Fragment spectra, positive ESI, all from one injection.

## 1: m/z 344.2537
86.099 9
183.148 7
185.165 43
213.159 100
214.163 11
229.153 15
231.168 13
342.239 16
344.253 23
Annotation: Tentatively Ile-Val-Leu, CCC(C)C(N)C(=O)NC(C(=O)NC(CC(C)C)C(=O)O)C(C)C or a related isomer (C17H33N3O4, [M+H]+). Likely class: Polypeptides. Confidence 0.51. Retention time: 2.6 min.
Peak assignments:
  m/z 344.253 C17H34N3O4+ (precursor)
  m/z 231.168 C11H23N2O3+
  m/z 229.153 C11H21N2O3+
  m/z 213.159 C11H21N2O2+
  m/z 185.165 C10H21N2O+
  m/z 183.148 C10H19N2O+

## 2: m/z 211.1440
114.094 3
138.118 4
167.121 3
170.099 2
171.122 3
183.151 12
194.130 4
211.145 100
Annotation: Best ion formula, uncertain: C11H19N2O2+. Retention time: 2.6 min.

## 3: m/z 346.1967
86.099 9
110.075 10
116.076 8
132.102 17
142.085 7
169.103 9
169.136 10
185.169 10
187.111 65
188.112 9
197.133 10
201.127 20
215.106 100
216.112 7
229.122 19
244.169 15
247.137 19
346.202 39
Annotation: Likely formula C15H27N3O6 ([M+H]+, ion C15H28N3O6+). This scan alone may not settle the call. Confidence 0.90. Retention time: 2.2 min.
Structure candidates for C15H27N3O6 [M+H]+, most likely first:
  Val-Asp-Leu, CC(C)CC(NC(=O)C(CC(=O)O)NC(=O)C(N)C(C)C)C(=O)O: 7%
  Val-Asp-Ile, CCC(C)C(NC(=O)C(CC(=O)O)NC(=O)C(N)C(C)C)C(=O)O: 5%
  Asp-Val-Leu, CC(C)CC(NC(=O)C(NC(=O)C(N)CC(=O)O)C(C)C)C(=O)O: 3%
  none of these: 85%
Peak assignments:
  m/z 215.106 C14H15O2+
  m/z 201.127 C14H17O+
  m/z 187.111 C13H15O+
  m/z 169.103 C13H13+
  m/z 142.085 C7H12NO2+
  m/z 132.102 C6H14NO2+

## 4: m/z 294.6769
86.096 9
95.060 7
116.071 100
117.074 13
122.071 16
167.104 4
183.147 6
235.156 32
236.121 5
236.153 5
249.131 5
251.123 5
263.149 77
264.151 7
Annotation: Small ions: 86.096 C5H12N+. No confident formula. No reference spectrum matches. Retention time: 2.8 min.

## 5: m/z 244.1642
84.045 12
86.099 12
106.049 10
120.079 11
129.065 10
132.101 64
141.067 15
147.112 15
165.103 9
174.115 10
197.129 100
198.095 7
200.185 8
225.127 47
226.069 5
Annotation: Small ions: 106.049 C3H8NO3+, 84.045 C4H6NO+. No confident formula. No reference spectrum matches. Retention time: 2.3 min.

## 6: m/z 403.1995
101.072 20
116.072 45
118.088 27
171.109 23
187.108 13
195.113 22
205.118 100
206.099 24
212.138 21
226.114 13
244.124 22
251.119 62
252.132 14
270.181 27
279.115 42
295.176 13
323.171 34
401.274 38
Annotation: Small ions: 118.088 C5H12NO2+, 116.072 C5H10NO2+, 101.072 C4H9N2O+. No confident formula. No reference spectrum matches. Retention time: 2.8 min.

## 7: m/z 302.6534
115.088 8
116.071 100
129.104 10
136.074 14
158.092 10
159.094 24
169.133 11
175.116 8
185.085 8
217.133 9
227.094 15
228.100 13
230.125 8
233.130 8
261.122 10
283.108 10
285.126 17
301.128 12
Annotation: No confident formula. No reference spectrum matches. Retention time: 2.4 min.

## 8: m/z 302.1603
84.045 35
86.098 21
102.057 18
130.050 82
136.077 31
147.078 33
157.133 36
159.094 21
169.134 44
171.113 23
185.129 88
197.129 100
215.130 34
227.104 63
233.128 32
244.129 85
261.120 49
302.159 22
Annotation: Small ions: 86.098 C5H12N+, 84.045 C4H6NO+. Commonly read as 86.098 (leucine or isoleucine immonium), 84.045 (glutamate or glutamine fragment), though other structures fit. No confident formula. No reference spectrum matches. Retention time: 2.2 min.

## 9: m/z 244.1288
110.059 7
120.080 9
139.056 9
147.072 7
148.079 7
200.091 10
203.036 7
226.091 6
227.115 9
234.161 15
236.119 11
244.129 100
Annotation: Best ion formula, uncertain: C10H18N3O4+. This scan alone may not settle the call. Retention time: 2.6 min.

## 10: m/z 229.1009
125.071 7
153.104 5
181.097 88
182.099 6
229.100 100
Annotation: Tentatively cyclo(methionylpropyl), CSCCC1NC(=O)C2CCCN2C1=O or a related isomer (C10H16N2O2S, [M+H]+). Likely class: Carboxylic acids and derivatives. Confidence 0.61. Retention time: 2.1 min.
Structure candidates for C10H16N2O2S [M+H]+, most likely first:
  cyclo(methionylpropyl), CSCCC1NC(=O)C2CCCN2C1=O: 61%
  none of these: 39%
Peak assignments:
  m/z 229.100 C10H17N2O2S+ (precursor)
  m/z 181.097 C9H13N2O2+ (loss of CH4S)
  m/z 153.104 C8H13N2O+ (loss of C2H4OS)
  m/z 125.071 C6H9N2O+

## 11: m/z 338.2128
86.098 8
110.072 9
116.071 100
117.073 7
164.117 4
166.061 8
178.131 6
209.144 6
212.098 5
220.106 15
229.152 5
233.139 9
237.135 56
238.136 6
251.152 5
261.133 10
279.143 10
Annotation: Small ions: 116.071 C5H10NO2+, 86.098 C5H12N+. No confident formula. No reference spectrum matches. Retention time: 3.0 min.

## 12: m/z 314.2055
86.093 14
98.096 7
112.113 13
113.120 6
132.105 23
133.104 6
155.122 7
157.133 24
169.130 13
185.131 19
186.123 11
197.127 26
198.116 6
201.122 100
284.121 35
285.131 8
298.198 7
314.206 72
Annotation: The ion is C15H28N3O4+. Likely class: Carboxylic acids and derivatives. This scan alone may not settle the call. Confidence 0.97. Retention time: 2.5 min.
Peak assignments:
  m/z 314.206 C15H28N3O4+ (precursor)
  m/z 201.122 C9H17N2O3+
  m/z 197.127 C10H17N2O2+
  m/z 186.123 C8H16N3O2+
  m/z 185.131 C14H17+
  m/z 157.133 C8H17N2O+
  m/z 112.113 C7H14N+
  m/z 98.096 C6H12N+

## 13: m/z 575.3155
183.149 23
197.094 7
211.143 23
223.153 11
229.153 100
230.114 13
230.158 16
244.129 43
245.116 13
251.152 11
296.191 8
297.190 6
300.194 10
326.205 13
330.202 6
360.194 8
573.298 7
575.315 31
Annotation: Likely formula C26H44N6O7 ([M+Na]+, ion C26H44N6NaO7+). This ion alone may not settle the call. Confidence 0.86. Retention time: 2.8 min.

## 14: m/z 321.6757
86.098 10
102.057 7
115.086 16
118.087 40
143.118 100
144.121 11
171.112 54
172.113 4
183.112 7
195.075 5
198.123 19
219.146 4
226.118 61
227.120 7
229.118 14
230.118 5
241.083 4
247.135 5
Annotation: Small ions: 118.087 C5H12NO2+, 115.086 C5H11N2O+. No confident formula. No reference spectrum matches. Retention time: 2.5 min.

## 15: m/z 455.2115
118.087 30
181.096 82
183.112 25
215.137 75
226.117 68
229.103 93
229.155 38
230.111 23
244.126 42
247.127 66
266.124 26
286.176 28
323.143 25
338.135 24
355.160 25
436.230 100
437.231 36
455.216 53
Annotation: Likely formula C20H30N4O8 ([M+H]+, ion C20H31N4O8+). This scan alone may not settle the call. Confidence 0.86. Retention time: 2.2 min.
Structure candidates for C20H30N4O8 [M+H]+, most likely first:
  CC(C)C(NC(=O)C1CCCN1C(=O)C(CCC(=O)O)NC(=O)C1CCC(=O)N1)C(=O)O (in silico): 13%
  none of these: 87%
Peak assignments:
  m/z 455.216 C20H31N4O8+ (precursor)
  m/z 355.160 C15H23N4O6+
  m/z 338.135 C15H20N3O6+
  m/z 323.143 C12H23N2O8+
  m/z 286.176 C13H24N3O4+
  m/z 266.124 C10H20NO7+
  m/z 247.127 C10H19N2O5+
  m/z 244.126 C10H18N3O4+
  m/z 230.111 C9H16N3O4+
  m/z 229.155 C11H21N2O3+
  m/z 226.117 C10H16N3O3+
  m/z 215.137 C10H19N2O3+
  m/z 183.112 C9H15N2O2+
  m/z 181.096 C9H13N2O2+
  m/z 118.087 C5H12NO2+

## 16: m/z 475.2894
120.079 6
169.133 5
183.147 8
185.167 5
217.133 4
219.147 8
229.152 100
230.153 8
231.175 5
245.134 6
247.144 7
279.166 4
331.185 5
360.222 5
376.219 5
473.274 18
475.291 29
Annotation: Best ion formula, uncertain: C23H40N4NaO5+. This ion alone may not settle the call. Confidence 0.65. Retention time: 3.1 min.
Peak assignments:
  m/z 475.291 C23H40N4NaO5+ (precursor)
  m/z 360.222 C18H31N3NaO3+
  m/z 331.185 C18H28NaO4+
  m/z 231.175 C16H23O+
  m/z 169.133 C9H17N2O+

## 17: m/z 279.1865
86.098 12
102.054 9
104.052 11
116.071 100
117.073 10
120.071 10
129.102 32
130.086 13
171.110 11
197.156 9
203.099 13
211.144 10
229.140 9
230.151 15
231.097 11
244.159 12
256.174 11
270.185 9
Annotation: Small ions: 116.071 C5H10NO2+, 102.054 C4H8NO2+, 86.098 C5H12N+. No confident formula. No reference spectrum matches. Retention time: 2.1 min.

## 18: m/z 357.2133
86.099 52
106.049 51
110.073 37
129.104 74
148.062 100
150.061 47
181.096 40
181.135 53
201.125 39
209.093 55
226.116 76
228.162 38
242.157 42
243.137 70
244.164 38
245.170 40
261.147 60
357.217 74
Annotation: Likely formula C16H28N4O5 ([M+H]+, ion C16H29N4O5+). This scan alone may not settle the call. Confidence 0.86. Retention time: 2.2 min.
Structure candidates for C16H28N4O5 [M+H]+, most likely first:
  Pro-Gln-Ile, CCC(C)C(NC(=O)C(CCC(N)=O)NC(=O)C1CCCN1)C(=O)O: 14%
  none of these: 86%
Peak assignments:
  m/z 357.217 C16H29N4O5+ (precursor)
  m/z 244.164 C11H22N3O3+
  m/z 226.116 C10H16N3O3+
  m/z 209.093 C10H13N2O3+
  m/z 181.135 C10H17N2O+
  m/z 181.096 C9H13N2O2+
  m/z 148.062 C5H10NO4+
  m/z 129.104 C6H13N2O+
  m/z 106.049 C3H8NO3+

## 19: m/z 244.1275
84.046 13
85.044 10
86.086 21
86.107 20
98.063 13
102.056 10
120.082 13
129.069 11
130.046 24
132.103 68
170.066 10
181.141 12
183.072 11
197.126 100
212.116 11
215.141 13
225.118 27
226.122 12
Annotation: Best ion formula, uncertain: C10H18N3O4+. This scan alone may not settle the call. Retention time: 2.3 min.

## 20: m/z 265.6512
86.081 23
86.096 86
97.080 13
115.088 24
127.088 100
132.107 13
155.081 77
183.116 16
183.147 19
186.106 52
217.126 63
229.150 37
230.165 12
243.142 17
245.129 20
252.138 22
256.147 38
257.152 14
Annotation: No confident formula. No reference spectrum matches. Retention time: 3.1 min.

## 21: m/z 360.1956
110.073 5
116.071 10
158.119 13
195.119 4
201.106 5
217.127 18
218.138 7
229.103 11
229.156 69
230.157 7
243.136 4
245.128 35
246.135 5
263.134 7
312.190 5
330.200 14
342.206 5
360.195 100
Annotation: Best ion formula, uncertain: C16H30N3O4S+. Confidence 0.58. Retention time: 2.4 min.
Structure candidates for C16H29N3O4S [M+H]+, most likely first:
  Met-Pro-Ile, CCC(C)C(NC(=O)C1CCCN1C(=O)C(N)CCSC)C(=O)O: 38%
  Met-Pro-Leu, CSCCC(N)C(=O)N1CCCC1C(=O)NC(CC(C)C)C(=O)O: 5%
  none of these: 57%
Peak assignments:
  m/z 360.195 C16H30N3O4S+ (precursor)
  m/z 312.190 C15H26N3O4+ (loss of CH4S)
  m/z 245.128 C14H17N2O2+
  m/z 229.156 C11H21N2O3+
  m/z 229.103 C15H17S+
  m/z 218.138 C10H20NO4+
  m/z 217.127 C11H21O2S+
  m/z 201.106 C9H17N2OS+
  m/z 195.119 C12H19S+
  m/z 116.071 C5H10NO2+

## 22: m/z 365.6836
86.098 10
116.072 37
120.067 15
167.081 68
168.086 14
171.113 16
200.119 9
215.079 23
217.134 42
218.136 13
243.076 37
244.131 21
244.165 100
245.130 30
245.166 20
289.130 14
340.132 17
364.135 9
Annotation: Small ions: 116.072 C5H10NO2+, 86.098 C5H12N+. No confident formula. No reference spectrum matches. Retention time: 2.9 min.

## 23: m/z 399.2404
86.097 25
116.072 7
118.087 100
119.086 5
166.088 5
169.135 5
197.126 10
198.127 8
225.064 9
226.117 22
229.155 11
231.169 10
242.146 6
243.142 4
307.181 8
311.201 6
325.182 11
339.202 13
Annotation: Small ions: 119.086 C9H11+, 118.087 C5H12NO2+, 116.072 C5H10NO2+, 86.097 C5H12N+. Commonly read as 86.097 (leucine or isoleucine immonium), though other structures fit. No confident formula. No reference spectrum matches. Retention time: 3.2 min.

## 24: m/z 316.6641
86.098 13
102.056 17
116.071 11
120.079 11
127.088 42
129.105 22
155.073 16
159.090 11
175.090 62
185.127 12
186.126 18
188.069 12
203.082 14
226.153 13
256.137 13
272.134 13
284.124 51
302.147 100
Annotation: Small ions: 116.071 C5H10NO2+, 102.056 C4H8NO2+, 86.098 C5H12N+. No confident formula. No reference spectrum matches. Retention time: 2.4 min.

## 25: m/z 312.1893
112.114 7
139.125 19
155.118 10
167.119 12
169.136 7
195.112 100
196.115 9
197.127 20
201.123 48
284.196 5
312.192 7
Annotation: Ranked ion formulas (unconfirmed): C15H26N3O4+ (score 0.70, explains 69%); C13H27N3NaO4+ (score 0.09, explains 71%). The first would be C15H25N3O4 as [M+H]+. Under C15H26N3O4+: assigned ions: 284.196 C14H26N3O3+, 201.123 C9H17N2O3+, 197.127 C10H17N2O2+, 195.112 C10H15N2O2+, 167.119 C9H15N2O+, 155.118 C8H15N2O+, 112.114 C7H14N+. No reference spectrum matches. Retention time: 2.3 min.

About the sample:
Species: Staphylococcus hominis
Instrument: maXis
Study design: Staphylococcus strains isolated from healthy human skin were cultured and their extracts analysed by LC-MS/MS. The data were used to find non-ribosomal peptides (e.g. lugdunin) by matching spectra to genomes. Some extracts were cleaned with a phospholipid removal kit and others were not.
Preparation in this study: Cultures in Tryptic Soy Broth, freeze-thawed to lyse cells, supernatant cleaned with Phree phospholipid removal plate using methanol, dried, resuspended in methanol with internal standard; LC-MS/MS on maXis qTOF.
Medium: Tryptic Soy Broth
Material: bacterial culture supernatant extract
Setting: healthy human skin isolate
Extract: methanol
Study: Staphylococcus healthy skin isolates
Repository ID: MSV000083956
